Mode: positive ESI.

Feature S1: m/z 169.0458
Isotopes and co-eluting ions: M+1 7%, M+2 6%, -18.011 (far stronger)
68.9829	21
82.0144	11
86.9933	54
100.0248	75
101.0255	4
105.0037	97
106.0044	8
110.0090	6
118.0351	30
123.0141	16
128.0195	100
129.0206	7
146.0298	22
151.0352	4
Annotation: Probably not a sample metabolite as such: magnesium adduct ion, MgC5H9N2O3+. Elutes at 1.2 min. Collision energy 60.

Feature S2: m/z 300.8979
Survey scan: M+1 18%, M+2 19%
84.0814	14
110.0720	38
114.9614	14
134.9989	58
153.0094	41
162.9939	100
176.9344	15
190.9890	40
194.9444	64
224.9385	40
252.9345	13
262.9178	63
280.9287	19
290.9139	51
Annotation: By mass alone: 84.0814 C5H10N+. Elutes at 1.2 min. Collision energy 60.

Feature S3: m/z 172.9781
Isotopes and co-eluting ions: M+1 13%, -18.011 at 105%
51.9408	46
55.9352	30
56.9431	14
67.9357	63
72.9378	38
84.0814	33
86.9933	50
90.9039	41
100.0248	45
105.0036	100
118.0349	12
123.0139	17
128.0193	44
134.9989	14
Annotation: Likely inorganic or metal-containing ion. This scan alone may not settle the call. Elutes at 1.3 min. Collision energy 60.

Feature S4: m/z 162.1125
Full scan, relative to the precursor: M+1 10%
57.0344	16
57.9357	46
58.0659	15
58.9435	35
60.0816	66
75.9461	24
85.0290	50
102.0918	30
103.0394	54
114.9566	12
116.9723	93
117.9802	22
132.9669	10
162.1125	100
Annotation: Composition C7H16NO3+; not identified further. Elutes at 1.5 min. Collision energy 60.

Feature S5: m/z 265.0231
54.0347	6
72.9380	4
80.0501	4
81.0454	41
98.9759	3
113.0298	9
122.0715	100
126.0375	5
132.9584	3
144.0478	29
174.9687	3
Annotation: Probably not a sample metabolite as such: calcium adduct ion, CaC7H13O8+. This scan alone may not settle the call. The spectrum may be mixed. Elutes at 1.6 min. Collision energy 60.

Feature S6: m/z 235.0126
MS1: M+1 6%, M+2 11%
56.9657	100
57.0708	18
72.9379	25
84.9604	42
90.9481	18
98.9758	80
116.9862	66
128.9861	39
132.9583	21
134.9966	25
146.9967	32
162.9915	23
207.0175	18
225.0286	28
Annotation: Neutral losses: CO to 207.0175. Elutes at 1.6 min. Collision energy 60.

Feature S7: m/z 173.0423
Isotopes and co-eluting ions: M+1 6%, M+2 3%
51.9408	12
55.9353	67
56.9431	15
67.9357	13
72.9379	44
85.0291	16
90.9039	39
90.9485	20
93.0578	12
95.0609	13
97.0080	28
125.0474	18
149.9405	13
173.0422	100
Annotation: No annotation. Elutes at 1.7 min. Collision energy 60.

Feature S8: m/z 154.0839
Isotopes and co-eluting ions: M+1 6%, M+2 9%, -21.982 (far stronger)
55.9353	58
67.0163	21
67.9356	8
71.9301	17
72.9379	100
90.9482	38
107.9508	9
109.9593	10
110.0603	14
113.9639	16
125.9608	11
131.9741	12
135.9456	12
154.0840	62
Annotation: Composition C6H13NNaO2+; not identified further. This ion alone may not settle the call. Some main peaks are unassigned, so the spectrum may be mixed. Elutes at 1.7 min. Collision energy 60.

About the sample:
Species: Rattus norvegicus
Mass spectrometer: Thermo Q Exactive Orbitrap
Preparation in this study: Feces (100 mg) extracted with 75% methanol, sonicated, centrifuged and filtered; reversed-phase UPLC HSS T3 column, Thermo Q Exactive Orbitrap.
Material: feces
Treatment: Rhododendron molle extract
Health: CCl4-induced liver fibrosis
Time: 2 weeks
Dose: 0.07875 g/kg body weight
Data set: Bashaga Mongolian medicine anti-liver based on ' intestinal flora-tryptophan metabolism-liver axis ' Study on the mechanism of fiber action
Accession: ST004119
